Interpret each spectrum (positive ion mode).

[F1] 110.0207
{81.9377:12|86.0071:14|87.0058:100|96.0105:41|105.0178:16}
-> Probably not a sample metabolite as such: magnesium adduct ion, MgC2H4N3O+. This scan alone may not settle the call. Confidence 0.90. Observed at 12.5 min.

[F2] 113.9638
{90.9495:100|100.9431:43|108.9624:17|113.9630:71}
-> Probably not a sample metabolite as such: iron adduct ion, FeC2H4NO+. Confidence 0.96. Observed at 12.7 min.

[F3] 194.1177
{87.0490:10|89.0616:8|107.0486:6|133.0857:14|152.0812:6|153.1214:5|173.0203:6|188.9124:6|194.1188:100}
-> Ion formula probably C11H16NO2+. Observed at 12.6 min.

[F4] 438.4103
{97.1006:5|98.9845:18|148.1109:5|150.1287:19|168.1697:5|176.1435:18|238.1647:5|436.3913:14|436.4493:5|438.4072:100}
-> Low-mass fragments fit 97.1006 C7H13+. Observed at 12.1 min.

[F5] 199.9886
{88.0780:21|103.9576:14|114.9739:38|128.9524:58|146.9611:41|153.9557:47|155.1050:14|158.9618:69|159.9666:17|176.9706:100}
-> Likely inorganic or metal-containing ion. Confidence 0.80. Observed at 12.6 min.

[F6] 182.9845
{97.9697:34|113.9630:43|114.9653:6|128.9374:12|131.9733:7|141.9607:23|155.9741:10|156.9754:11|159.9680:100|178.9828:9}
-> Likely inorganic or metal-containing ion. Confidence 0.80. Observed at 12.6 min.

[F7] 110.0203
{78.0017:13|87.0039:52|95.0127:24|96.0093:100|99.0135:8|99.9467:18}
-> Probably not a sample metabolite as such: magnesium adduct ion, MgC2H4N3O+. This scan alone may not settle the call. Confidence 0.90. Observed at 12.6 min.

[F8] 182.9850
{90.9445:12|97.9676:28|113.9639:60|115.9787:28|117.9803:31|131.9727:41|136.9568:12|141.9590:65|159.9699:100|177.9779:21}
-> Likely inorganic or metal-containing ion. Confidence 0.80. Observed at 12.7 min.

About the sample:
Organism or sample type: Homo sapiens
Acquired on: maXis
Extract: 90% ethanol
Material: feces (swab extract)
Title: AMG 500 09202016
Accession: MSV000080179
